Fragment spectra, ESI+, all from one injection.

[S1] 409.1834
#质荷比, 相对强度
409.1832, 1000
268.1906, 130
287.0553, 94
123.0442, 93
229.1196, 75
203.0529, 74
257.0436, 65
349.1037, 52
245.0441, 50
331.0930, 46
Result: Mass differences fit C6H12O6 to 229.1196. Small ions: 123.0442 C7H7O2+. No confident formula. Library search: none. CE 27.5.

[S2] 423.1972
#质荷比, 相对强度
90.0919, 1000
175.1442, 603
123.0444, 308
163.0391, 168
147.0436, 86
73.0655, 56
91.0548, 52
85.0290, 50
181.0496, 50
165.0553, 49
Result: Tentative composition C17H31N2O10+. Estimated probability 0.51. CE 27.5.
Peak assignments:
  73.0655 = C4H9O+
  85.0290 = C4H5O2+
  90.0919 = C4H12NO+
  91.0548 = C7H7+
  123.0444 = C7H7O2+
  147.0436 = C9H7O2+
  163.0391 = C9H7O3+
  165.0553 = C9H9O3+
  175.1442 = C8H19N2O2+
  181.0496 = C9H9O4+

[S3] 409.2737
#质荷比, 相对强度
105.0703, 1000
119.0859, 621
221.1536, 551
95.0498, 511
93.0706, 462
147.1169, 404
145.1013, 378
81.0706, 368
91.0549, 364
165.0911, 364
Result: Ion C27H37O3+, likely [M+H]+ of C27H36O3; structure open. Estimated probability 0.81. CE 27.5.
Chance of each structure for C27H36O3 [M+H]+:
  Apo-10'-violaxanthal, CC(C=CC=O)=CC=CC=C(C)C=CC=C(C)C=CC12OC1(C)CC(O)CC2(C)C: 0.23
  CC(C=CC=O)=CC=CC=C(C)C=CC=C(C)C1C=C2C(C)(C)CC(O)CC2(C)O1 (in silico): 0.05
  CC(=O)CCCC(C)(C)C(=O)C=CC(C)=CC=CC(C)=CC=CC=C(C)C=CC=O: 0.03
  other: 0.69
Peak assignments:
  81.0706 = C6H9+
  91.0549 = C7H7+
  93.0706 = C7H9+
  95.0498 = C6H7O+
  105.0703 = C8H9+
  119.0859 = C9H11+
  145.1013 = C11H13+
  147.1169 = C11H15+
  165.0911 = C10H13O2+
  221.1536 = C14H21O2+ (loss of C13H16O)

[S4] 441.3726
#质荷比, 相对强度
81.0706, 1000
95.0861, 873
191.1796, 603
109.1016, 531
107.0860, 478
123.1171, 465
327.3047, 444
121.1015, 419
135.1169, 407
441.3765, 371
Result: Ion C30H49O2+, likely [M+H]+ of C30H48O2; structure open. Likely class: Prenol lipids. Estimated probability 0.83. CE 27.5.
Chance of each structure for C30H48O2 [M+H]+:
  allobetulone, CC1(C)CCC23CCC4(C)C(CCC5C6(C)CCC(=O)C(C)(C)C6CCC54C)C2C1OC3: 0.08
  Canophyllal, CC1C(=O)CCC2C1(C)CCC1C2(C)CCC2(C)C3CC(C)(C)CCC3(C=O)CCC12C: 0.06
  other: 0.86
Peak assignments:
  81.0706 = C6H9+
  95.0861 = C7H11+
  107.0860 = C8H11+
  109.1016 = C8H13+
  121.1015 = C9H13+
  123.1171 = C9H15+
  135.1169 = C10H15+
  191.1796 = C14H23+
  327.3047 = C24H39+ (loss of C6H10O2)
  441.3765 = C30H49O2+ precursor

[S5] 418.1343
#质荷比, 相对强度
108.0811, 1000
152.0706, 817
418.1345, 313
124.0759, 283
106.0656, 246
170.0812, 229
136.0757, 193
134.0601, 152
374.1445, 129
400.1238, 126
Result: Likely Cc1ncc(COC2OC(COC(=O)CC(=O)O)C(O)C(O)C2O)c(CO)c1O or a close isomer (C17H23NO11, [M+H]+). Likely class: Pyridines and derivatives. Estimated probability 0.74. CE 27.5.
Chance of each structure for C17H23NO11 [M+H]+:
  Cc1ncc(COC2OC(COC(=O)CC(=O)O)C(O)C(O)C2O)c(CO)c1O: 0.74
  other: 0.26
Peak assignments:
  106.0656 = C7H8N+
  108.0811 = C7H10N+
  124.0759 = C7H10NO+
  134.0601 = C8H8NO+
  136.0757 = C8H10NO+
  152.0706 = C8H10NO2+
  170.0812 = C8H12NO3+
  374.1445 = C16H24NO9+ (loss of CO2)
  400.1238 = C17H22NO10+ (loss of H2O)
  418.1345 = C17H24NO11+ precursor

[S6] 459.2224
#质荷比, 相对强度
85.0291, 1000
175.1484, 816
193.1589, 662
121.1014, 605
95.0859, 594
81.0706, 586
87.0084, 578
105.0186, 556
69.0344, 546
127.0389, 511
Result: Small ions: 127.0389 C6H7O3+, 121.1014 C9H13+, 105.0186 C3H5O4+, 95.0859 C7H11+, 85.0291 C4H5O2+. No confident formula. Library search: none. CE 27.5.

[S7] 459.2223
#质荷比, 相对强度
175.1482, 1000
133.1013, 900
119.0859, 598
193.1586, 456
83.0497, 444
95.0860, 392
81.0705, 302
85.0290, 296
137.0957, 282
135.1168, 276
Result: Mass differences fit C12H20O10 to 135.1168. Small ions: 135.1168 C10H15+, 133.1013 C10H13+, 119.0859 C9H11+, 95.0860 C7H11+, 85.0290 C4H5O2+, 83.0497 C5H7O+, 81.0705 C6H9+. No confident formula. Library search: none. CE 27.5.

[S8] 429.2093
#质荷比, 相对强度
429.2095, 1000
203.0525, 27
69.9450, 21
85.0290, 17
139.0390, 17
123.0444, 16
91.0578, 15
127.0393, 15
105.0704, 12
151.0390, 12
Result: Small ions: 139.0390 C7H7O3+, 127.0393 C6H7O3+, 123.0444 C7H7O2+, 105.0704 C8H9+, 85.0290 C4H5O2+. No confident formula. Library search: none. CE 27.5.

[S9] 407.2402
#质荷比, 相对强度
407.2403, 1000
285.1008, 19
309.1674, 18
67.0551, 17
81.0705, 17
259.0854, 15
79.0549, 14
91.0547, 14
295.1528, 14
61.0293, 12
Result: Tentative composition C21H36NaO6+. Estimated probability 0.57. CE 27.5.
Peak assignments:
  61.0293 = C2H5O2+
  67.0551 = C5H7+
  79.0549 = C6H7+
  81.0705 = C6H9+
  91.0547 = C7H7+
  295.1528 = C14H24NaO5+ (loss of C7H12O)
  309.1674 = C15H26NaO5+ (loss of C6H10O)
  407.2403 = C21H36NaO6+ precursor

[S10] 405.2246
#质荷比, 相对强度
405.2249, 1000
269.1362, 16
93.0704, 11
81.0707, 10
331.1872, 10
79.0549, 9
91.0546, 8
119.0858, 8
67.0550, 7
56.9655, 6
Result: Tentative composition C21H34NaO6+. Estimated probability 0.88. CE 27.5.
Peak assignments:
  67.0550 = C5H7+
  79.0549 = C6H7+
  81.0707 = C6H9+
  91.0546 = C7H7+
  93.0704 = C7H9+
  119.0858 = C9H11+
  269.1362 = C12H22NaO5+ (loss of C9H12O)
  405.2249 = C21H34NaO6+ precursor

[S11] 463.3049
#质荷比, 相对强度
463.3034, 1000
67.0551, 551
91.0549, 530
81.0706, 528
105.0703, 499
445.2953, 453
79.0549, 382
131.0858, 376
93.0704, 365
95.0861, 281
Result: Mass differences fit H2O to 445.2953. Small ions: 131.0858 C10H11+, 105.0703 C8H9+, 95.0861 C7H11+, 93.0704 C7H9+, 91.0549 C7H7+. Commonly read as 91.0549 (benzyl or tropylium), though other structures fit. No confident formula. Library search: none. CE 27.5.

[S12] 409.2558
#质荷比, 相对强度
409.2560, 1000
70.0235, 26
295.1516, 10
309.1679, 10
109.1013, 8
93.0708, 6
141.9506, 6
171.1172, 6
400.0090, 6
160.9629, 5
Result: Small ions: 171.1172 C13H15+, 109.1013 C8H13+. No confident formula. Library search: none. CE 27.5.

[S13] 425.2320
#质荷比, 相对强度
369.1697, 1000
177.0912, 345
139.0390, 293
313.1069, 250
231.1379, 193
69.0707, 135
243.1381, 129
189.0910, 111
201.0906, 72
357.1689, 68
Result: Tentative composition C26H33O5+. Estimated probability 0.59. CE 27.5.
Peak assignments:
  69.0707 = C5H9+
  139.0390 = C7H7O3+
  177.0912 = C11H13O2+
  189.0910 = C12H13O2+
  201.0906 = C13H13O2+
  231.1379 = C15H19O2+ (loss of C11H14O3)
  243.1381 = C16H19O2+ (loss of C10H14O3)
  313.1069 = C18H17O5+ (loss of C8H16)
  369.1697 = C22H25O5+ (loss of C4H8)

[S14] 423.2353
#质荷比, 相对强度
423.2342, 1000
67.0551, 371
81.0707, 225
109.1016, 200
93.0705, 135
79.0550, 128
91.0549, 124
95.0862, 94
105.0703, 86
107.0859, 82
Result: Ion C21H36NaO7+, likely [M+Na]+ of C21H36O7; structure open. Estimated probability 0.76. CE 27.5.
Peak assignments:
  67.0551 = C5H7+
  79.0550 = C6H7+
  81.0707 = C6H9+
  91.0549 = C7H7+
  93.0705 = C7H9+
  95.0862 = C7H11+
  105.0703 = C8H9+
  107.0859 = C8H11+
  109.1016 = C8H13+
  423.2342 = C21H36NaO7+ precursor

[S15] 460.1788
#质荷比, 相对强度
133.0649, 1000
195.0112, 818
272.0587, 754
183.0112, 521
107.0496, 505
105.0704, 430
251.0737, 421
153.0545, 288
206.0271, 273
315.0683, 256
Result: Tentative composition C24H30NO6S+. Estimated probability 0.63. CE 27.5.
Peak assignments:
  105.0704 = C8H9+
  107.0496 = C7H7O+
  133.0649 = C9H9O+
  153.0545 = C8H9O3+
  183.0112 = C8H7O3S+
  195.0112 = C9H7O3S+
  206.0271 = C10H8NO2S+
  251.0737 = C13H15O3S+
  272.0587 = C11H14NO5S+ (loss of C13H16O)
  315.0683 = C17H15O4S+ (loss of C7H15NO2)

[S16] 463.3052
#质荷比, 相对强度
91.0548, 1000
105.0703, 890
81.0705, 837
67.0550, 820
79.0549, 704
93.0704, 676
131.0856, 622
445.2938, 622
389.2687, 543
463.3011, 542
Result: Small ions: 131.0856 C10H11+, 105.0703 C8H9+, 93.0704 C7H9+, 91.0548 C7H7+. Commonly read as 91.0548 (benzyl or tropylium), though other structures fit. No confident formula. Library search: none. CE 27.5.

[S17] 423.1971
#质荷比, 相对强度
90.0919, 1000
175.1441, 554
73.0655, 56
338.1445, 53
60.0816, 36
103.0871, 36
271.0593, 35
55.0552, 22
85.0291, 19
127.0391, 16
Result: Tentative composition C17H31N2O10+. Estimated probability 0.51. CE 27.5.
Peak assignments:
  73.0655 = C4H9O+
  90.0919 = C4H12NO+
  175.1441 = C8H19N2O2+
  338.1445 = C13H24NO9+ (loss of C4H7NO)

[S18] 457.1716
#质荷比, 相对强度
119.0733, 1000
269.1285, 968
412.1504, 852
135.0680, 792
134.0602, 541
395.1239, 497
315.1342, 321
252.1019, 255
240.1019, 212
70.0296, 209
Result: [M+H]+ of C22H24N4O7; a weak lead is NC(=O)CC1NC(=O)C(N)Cc2ccc(O)c(c2)Oc2ccc(cc2)CC(C(=O)O)NC1=O or something close to it. Likely class: Carboxylic acids and derivatives. Estimated probability 0.52. CE 27.5.
Chance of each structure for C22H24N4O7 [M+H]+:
  NC(=O)CC1NC(=O)C(N)Cc2ccc(O)c(c2)Oc2ccc(cc2)CC(C(=O)O)NC1=O: 0.31
  NC(=O)CC1NC(=O)C(N)Cc2ccc(O)c(c2)Oc2cccc(c2)CC(C(=O)O)NC1=O: 0.16
  other: 0.53
Peak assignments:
  70.0296 = C3H4NO+
  119.0733 = C8H9N+•
  134.0602 = C8H8NO+
  135.0680 = C8H9NO+•
  240.1019 = C15H14NO2+
  252.1019 = C16H14NO2+
  269.1285 = C16H17N2O2+ (loss of C6H8N2O5)
  315.1342 = C17H19N2O4+ (loss of C5H6N2O3)
  395.1239 = C21H19N2O6+ (loss of CH6N2O)
  412.1504 = C21H22N3O6+ (loss of CH3NO)

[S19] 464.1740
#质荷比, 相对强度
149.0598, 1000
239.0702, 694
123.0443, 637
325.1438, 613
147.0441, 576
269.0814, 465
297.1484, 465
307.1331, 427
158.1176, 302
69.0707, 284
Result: Tentative composition C23H30NO7S+. Estimated probability 0.57. CE 27.5.
Peak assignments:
  69.0707 = C5H9+
  123.0443 = C7H7O2+
  147.0441 = C9H7O2+
  149.0598 = C9H9O2+
  158.1176 = C8H16NO2+
  239.0702 = C15H11O3+
  269.0814 = C16H13O4+ (loss of C7H17NO3S)
  297.1484 = C19H21O3+ (loss of C4H9NO4S)
  307.1331 = C20H19O3+ (loss of C3H11NO4S)
  325.1438 = C20H21O4+ (loss of C3H9NO3S)

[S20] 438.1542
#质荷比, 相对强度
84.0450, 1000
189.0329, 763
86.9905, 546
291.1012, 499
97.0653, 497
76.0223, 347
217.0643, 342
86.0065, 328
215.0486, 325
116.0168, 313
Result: Ion C16H28N3O9S+, likely [M+H]+ of C16H27N3O9S; structure open. Estimated probability 0.77. CE 27.5.
Peak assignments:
  76.0223 = C2H6NS+
  84.0450 = C4H6NO+
  86.0065 = C3H4NS+
  86.9905 = C3H3OS+
  97.0653 = C6H9O+
  116.0168 = C4H6NOS+
  291.1012 = C11H19N2O5S+ (loss of C5H9NO4)

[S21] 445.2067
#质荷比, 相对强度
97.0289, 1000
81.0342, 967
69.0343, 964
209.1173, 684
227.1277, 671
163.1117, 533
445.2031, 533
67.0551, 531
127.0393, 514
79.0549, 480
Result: Small ions: 163.1117 C11H15O+, 127.0393 C6H7O3+, 97.0289 C5H5O2+. No confident formula. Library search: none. CE 27.5.

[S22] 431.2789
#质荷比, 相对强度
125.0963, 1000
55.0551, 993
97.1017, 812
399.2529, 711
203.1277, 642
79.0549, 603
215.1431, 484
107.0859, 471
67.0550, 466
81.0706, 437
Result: Tentative composition C26H39O5+. Estimated probability 0.63. CE 27.5.
Peak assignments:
  55.0551 = C4H7+
  67.0550 = C5H7+
  79.0549 = C6H7+
  81.0706 = C6H9+
  97.1017 = C7H13+
  107.0859 = C8H11+
  125.0963 = C8H13O+
  203.1277 = C10H19O4+
  215.1431 = C15H19O+
  399.2529 = C25H35O4+ (loss of CH4O)

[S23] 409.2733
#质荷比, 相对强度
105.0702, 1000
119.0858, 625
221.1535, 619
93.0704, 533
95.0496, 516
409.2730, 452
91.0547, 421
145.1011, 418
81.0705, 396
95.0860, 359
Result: Ion C27H37O3+, likely [M+H]+ of C27H36O3; structure open. Likely class: Prenol lipids. Estimated probability 0.81. CE 27.5.
Chance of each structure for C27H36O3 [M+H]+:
  Apo-10'-violaxanthal, CC(C=CC=O)=CC=CC=C(C)C=CC=C(C)C=CC12OC1(C)CC(O)CC2(C)C: 0.23
  CC(C=CC=O)=CC=CC=C(C)C=CC=C(C)C1C=C2C(C)(C)CC(O)CC2(C)O1 (in silico): 0.05
  CC(=O)CCCC(C)(C)C(=O)C=CC(C)=CC=CC(C)=CC=CC=C(C)C=CC=O: 0.03
  other: 0.69
Peak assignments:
  81.0705 = C6H9+
  91.0547 = C7H7+
  93.0704 = C7H9+
  95.0496 = C6H7O+
  95.0860 = C7H11+
  105.0702 = C8H9+
  119.0858 = C9H11+
  145.1011 = C11H13+
  221.1535 = C14H21O2+ (loss of C13H16O)
  409.2730 = C27H37O3+ precursor

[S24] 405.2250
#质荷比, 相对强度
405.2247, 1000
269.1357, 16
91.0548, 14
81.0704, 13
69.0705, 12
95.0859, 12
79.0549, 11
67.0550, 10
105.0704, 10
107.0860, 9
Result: Tentative composition C21H34NaO6+. Estimated probability 0.83. CE 27.5.
Peak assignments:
  67.0550 = C5H7+
  69.0705 = C5H9+
  79.0549 = C6H7+
  81.0704 = C6H9+
  91.0548 = C7H7+
  95.0859 = C7H11+
  105.0704 = C8H9+
  107.0860 = C8H11+
  269.1357 = C12H22NaO5+ (loss of C9H12O)
  405.2247 = C21H34NaO6+ precursor

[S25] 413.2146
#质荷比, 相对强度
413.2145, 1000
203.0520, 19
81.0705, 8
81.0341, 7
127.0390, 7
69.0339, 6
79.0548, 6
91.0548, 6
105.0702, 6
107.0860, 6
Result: Ion C19H34NaO8+, likely [M+Na]+ of C19H34O8; structure open. Estimated probability 0.99. CE 27.5.
Peak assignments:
  69.0339 = C4H5O+
  79.0548 = C6H7+
  81.0341 = C5H5O+
  81.0705 = C6H9+
  91.0548 = C7H7+
  105.0702 = C8H9+
  107.0860 = C8H11+
  127.0390 = C6H7O3+
  413.2145 = C19H34NaO8+ precursor

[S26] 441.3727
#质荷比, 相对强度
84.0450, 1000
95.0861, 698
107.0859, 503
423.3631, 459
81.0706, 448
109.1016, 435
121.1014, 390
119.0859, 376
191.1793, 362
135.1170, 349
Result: Ion C30H49O2+, likely [M+H]+ of C30H48O2; structure open. Estimated probability 0.76. CE 27.5.
Chance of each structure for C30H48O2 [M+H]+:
  Soyaspongenol C, CC1(C)C=CC2(C)CCC3(C)C(=CCC4C5(C)CCC(O)C(C)(CO)C5CCC43C)C2C1: 0.08
  betulone, C=C(C)C1CCC2(CO)CCC3(C)C(CCC4C5(C)CCC(=O)C(C)(C)C5CCC43C)C12: 0.08
  allobetulone, CC1(C)CCC23CCC4(C)C(CCC5C6(C)CCC(=O)C(C)(C)C6CCC54C)C2C1OC3: 0.06
  other: 0.78
Peak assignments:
  81.0706 = C6H9+
  95.0861 = C7H11+
  107.0859 = C8H11+
  109.1016 = C8H13+
  119.0859 = C9H11+
  121.1014 = C9H13+
  135.1170 = C10H15+
  191.1793 = C14H23+
  423.3631 = C30H47O+ (loss of H2O)

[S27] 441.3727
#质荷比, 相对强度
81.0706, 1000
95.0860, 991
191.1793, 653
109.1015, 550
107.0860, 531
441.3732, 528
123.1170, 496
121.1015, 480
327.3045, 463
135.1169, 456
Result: Ion C30H49O2+, likely [M+H]+ of C30H48O2; structure open. Likely class: Prenol lipids. Estimated probability 0.82. CE 27.5.
Chance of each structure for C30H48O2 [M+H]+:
  allobetulone, CC1(C)CCC23CCC4(C)C(CCC5C6(C)CCC(=O)C(C)(C)C6CCC54C)C2C1OC3: 0.08
  Canophyllal, CC1C(=O)CCC2C1(C)CCC1C2(C)CCC2(C)C3CC(C)(C)CCC3(C=O)CCC12C: 0.06
  other: 0.86
Peak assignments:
  81.0706 = C6H9+
  95.0860 = C7H11+
  107.0860 = C8H11+
  109.1015 = C8H13+
  121.1015 = C9H13+
  123.1170 = C9H15+
  135.1169 = C10H15+
  191.1793 = C14H23+
  327.3045 = C24H39+ (loss of C6H10O2)
  441.3732 = C30H49O2+ precursor

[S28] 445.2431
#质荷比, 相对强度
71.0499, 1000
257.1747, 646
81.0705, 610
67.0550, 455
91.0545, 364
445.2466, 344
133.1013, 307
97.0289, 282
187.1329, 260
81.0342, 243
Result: Small ions: 133.1013 C10H13+, 97.0289 C5H5O2+, 91.0545 C7H7+. Commonly read as 91.0545 (benzyl or tropylium), though other structures fit. No confident formula. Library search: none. CE 27.5.

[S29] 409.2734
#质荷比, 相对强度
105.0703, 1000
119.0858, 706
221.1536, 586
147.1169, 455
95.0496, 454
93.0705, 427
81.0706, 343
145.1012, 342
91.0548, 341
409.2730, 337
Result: Ion C27H37O3+, likely [M+H]+ of C27H36O3; structure open. Estimated probability 0.80. CE 27.5.
Chance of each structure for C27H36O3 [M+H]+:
  Apo-10'-violaxanthal, CC(C=CC=O)=CC=CC=C(C)C=CC=C(C)C=CC12OC1(C)CC(O)CC2(C)C: 0.23
  CC(C=CC=O)=CC=CC=C(C)C=CC=C(C)C1C=C2C(C)(C)CC(O)CC2(C)O1 (in silico): 0.05
  CC(=O)CCCC(C)(C)C(=O)C=CC(C)=CC=CC(C)=CC=CC=C(C)C=CC=O: 0.03
  other: 0.69
Peak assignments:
  81.0706 = C6H9+
  91.0548 = C7H7+
  93.0705 = C7H9+
  95.0496 = C6H7O+
  105.0703 = C8H9+
  119.0858 = C9H11+
  145.1012 = C11H13+
  147.1169 = C11H15+
  221.1536 = C14H21O2+ (loss of C13H16O)
  409.2730 = C27H37O3+ precursor

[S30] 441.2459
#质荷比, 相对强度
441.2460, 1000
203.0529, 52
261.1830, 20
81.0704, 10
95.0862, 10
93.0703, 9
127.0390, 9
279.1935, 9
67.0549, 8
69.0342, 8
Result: Ion C21H38NaO8+, likely [M+Na]+ of C21H38O8; structure open. Likely class: Prenol lipids. Estimated probability 0.77. CE 27.5.
Chance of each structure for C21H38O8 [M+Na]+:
  C=CC(C)(O)CCC=C(C)CCC(OC1OC(CO)C(O)C(O)C1O)C(C)(C)O: 0.19
  C=CC(C)(O)CCC(C)=CCCC(O)C(C)(C)OC1OC(CO)C(O)C(O)C1O: 0.04
  other: 0.77
Peak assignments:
  67.0549 = C5H7+
  69.0342 = C4H5O+
  81.0704 = C6H9+
  93.0703 = C7H9+
  95.0862 = C7H11+
  127.0390 = C6H7O3+
  203.0529 = C6H12NaO6+
  261.1830 = C15H26NaO2+ (loss of C6H12O6)
  279.1935 = C15H28NaO3+ (loss of C6H10O5)
  441.2460 = C21H38NaO8+ precursor

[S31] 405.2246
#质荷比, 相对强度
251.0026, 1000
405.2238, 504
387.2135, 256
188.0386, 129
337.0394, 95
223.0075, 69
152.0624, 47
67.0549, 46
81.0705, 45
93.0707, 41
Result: Tentative composition C21H34NaO6+. Much of the strong signal is not assigned to this ion. CE 27.5.

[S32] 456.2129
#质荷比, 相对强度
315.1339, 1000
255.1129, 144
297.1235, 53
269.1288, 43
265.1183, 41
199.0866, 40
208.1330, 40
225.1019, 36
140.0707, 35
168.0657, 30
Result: Tentative composition C24H30N3O6+. Estimated probability 0.58. CE 27.5.
Peak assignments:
  199.0866 = C12H11N2O+
  208.1330 = C12H18NO2+
  255.1129 = C15H15N2O2+
  265.1183 = C13H17N2O4+ (loss of C11H13NO2)
  269.1288 = C16H17N2O2+ (loss of C8H13NO4)
  297.1235 = C17H17N2O3+ (loss of C7H13NO3)
  315.1339 = C17H19N2O4+ (loss of C7H11NO2)

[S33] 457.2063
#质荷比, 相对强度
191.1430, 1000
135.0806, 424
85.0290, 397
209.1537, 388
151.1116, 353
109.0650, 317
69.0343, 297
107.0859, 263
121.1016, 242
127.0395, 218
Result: Ranked ion formulas (unconfirmed): C22H33O10+ (90% of fragment height). Top candidate: [M+H]+ of C22H32O10. Under C22H33O10+: main product ions: 209.1537 C13H21O2+, 191.1430 C13H19O+, 151.1116 C10H15O+, 135.0806 C9H11O+, 127.0395 C6H7O3+, 121.1016 C9H13+, 109.0650 C7H9O+, 107.0859 C8H11+, 85.0290 C4H5O2+, 69.0343 C4H5O+. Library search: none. CE 27.5.

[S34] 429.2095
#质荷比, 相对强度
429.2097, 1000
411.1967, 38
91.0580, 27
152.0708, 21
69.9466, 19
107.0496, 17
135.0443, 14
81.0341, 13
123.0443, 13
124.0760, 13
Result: Small ions: 152.0708 C8H10NO2+, 124.0760 C7H10NO+, 123.0443 C7H7O2+, 107.0496 C7H7O+, 81.0341 C5H5O+. No confident formula. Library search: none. CE 27.5.

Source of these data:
Study organism: Artocarpus heterophyllus
Acquired on: Q Exactive
Study: Reference metabolome of Artocarpus heterophyllus, several tissues, redundant spectra removed
